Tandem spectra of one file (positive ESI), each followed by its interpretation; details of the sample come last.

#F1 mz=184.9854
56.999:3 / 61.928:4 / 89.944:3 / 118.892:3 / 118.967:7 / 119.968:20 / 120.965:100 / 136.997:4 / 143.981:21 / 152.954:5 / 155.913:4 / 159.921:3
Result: Likely inorganic or metal-containing ion. RT = 615 s

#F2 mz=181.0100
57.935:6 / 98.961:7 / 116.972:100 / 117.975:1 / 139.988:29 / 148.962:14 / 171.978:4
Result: Likely inorganic or metal-containing ion. RT = 577 s

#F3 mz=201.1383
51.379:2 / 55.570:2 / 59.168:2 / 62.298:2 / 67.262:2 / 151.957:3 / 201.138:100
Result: Tentative composition C13H17N2+. A better scan would help confirm this. RT = 610 s

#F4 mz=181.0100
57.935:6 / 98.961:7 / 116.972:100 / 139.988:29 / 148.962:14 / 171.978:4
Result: Likely inorganic or metal-containing ion. RT = 598 s

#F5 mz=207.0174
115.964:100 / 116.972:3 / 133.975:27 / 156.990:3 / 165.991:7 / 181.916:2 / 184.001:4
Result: Likely inorganic or metal-containing ion. RT = 637 s

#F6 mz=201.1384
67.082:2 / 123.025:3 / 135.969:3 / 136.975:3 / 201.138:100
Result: Tentative composition C13H17N2+. A better scan would help confirm this. RT = 620 s

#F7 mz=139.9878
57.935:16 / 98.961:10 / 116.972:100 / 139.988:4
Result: Likely inorganic or metal-containing ion. RT = 601 s

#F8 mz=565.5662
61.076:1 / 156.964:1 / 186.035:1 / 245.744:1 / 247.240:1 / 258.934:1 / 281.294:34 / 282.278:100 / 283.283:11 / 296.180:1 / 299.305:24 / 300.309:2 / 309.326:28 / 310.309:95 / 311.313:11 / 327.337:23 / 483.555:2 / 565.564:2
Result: Likely N-[2-(hexadecanoylamino)ethyl]octadecanamide, CCCCCCCCCCCCCCCCCC(=O)NCCNC(=O)CCCCCCCCCCCCCCC or a close isomer (C36H72N2O2, [M+H]+). Likely class: Fatty Acyls. RT = 614 s.
Possible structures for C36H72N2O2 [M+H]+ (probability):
  N-[2-(hexadecanoylamino)ethyl]octadecanamide, CCCCCCCCCCCCCCCCCC(=O)NCCNC(=O)CCCCCCCCCCCCCCC: 73%
  something else: 27%

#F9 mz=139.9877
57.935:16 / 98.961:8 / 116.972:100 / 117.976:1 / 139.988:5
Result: Likely inorganic or metal-containing ion. RT = 621 s

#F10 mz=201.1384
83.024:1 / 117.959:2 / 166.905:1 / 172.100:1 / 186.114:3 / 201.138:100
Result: Ion C13H17N2+, likely [M+H]+ of C13H16N2; structure open. RT = 579 s.
Possible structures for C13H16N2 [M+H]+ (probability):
  6-ethyl-1-propan-2-yl-2,7-naphthyridine, CCc1cc2ccnc(C(C)C)c2cn1: 12%
  1-ethyl-6-propan-2-yl-2,7-naphthyridine, CCc1nccc2cc(C(C)C)ncc12: 8%
  2,3-diethylquinolin-8-amine, CCc1cc2cccc(N)c2nc1CC: 3%
  something else: 77%

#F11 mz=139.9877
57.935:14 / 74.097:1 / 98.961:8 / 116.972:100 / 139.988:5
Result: Likely inorganic or metal-containing ion. RT = 642 s

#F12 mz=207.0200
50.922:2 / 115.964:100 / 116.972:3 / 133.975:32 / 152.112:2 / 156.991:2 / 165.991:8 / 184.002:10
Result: Likely inorganic or metal-containing ion. A better scan would help confirm this. RT = 594 s

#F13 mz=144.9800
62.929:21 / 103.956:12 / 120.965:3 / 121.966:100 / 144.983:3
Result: Likely inorganic or metal-containing ion. A better scan would help confirm this. RT = 589 s

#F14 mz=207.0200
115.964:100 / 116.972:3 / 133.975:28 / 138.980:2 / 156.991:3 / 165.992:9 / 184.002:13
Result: Likely inorganic or metal-containing ion. A better scan would help confirm this. RT = 616 s

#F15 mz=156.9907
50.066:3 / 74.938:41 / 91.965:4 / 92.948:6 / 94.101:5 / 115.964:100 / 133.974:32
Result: Likely inorganic or metal-containing ion. RT = 581 s

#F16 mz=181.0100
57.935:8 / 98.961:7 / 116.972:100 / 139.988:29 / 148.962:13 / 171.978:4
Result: Likely inorganic or metal-containing ion. RT = 639 s

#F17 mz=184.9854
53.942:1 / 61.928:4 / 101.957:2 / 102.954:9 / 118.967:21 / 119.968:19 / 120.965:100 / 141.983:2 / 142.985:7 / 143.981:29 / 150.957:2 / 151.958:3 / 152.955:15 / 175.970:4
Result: Likely inorganic or metal-containing ion. RT = 584 s

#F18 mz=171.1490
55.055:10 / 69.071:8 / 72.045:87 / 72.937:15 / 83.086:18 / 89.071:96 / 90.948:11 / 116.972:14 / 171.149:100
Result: Assigned ions: 89.071 C3H9N2O+, 83.086 C6H11+, 72.045 C3H6NO+. [M+H]+ of C9H18N2O; best candidate, uncertain: 3-Cyclohexyl-1,1-dimethylurea, CN(C)C(=O)NC1CCCCC1. RT = 616 s.
Possible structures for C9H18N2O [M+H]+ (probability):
  3-Cyclohexyl-1,1-dimethylurea, CN(C)C(=O)NC1CCCCC1: 58%
  something else: 42%

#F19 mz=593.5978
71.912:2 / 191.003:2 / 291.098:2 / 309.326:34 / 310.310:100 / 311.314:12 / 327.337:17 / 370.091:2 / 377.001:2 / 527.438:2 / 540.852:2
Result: Peaks explained: 327.337 C20H43N2O+, 310.310 C20H40NO+, 309.326 C20H41N2+. Likely CCCCCCCCCCCCCCCCCC(=O)NCCNC(=O)CCCCCCCCCCCCCCCCC or a close isomer (C38H76N2O2, [M+H]+). Likely class: Fatty Acyls. RT = 583 s.
Possible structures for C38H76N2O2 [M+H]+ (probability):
  CCCCCCCCCCCCCCCCCC(=O)NCCNC(=O)CCCCCCCCCCCCCCCCC: 75%
  something else: 25%

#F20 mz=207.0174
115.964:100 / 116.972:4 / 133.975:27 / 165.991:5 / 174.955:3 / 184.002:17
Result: Likely inorganic or metal-containing ion. RT = 605 s

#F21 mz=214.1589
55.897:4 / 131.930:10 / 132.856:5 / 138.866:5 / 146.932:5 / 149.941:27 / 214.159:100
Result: Likely inorganic or metal-containing ion. A better scan would help confirm this. RT = 577 s

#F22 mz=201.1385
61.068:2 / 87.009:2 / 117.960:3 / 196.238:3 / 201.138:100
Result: The ion is C13H17N2+. A better scan would help confirm this. RT = 600 s

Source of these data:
Organism: Rattus
Instrument: Q Exactive
Preparation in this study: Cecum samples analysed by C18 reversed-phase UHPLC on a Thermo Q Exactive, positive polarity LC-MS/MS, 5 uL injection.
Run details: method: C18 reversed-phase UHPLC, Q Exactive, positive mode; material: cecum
Study: SEED - Rat Cecum
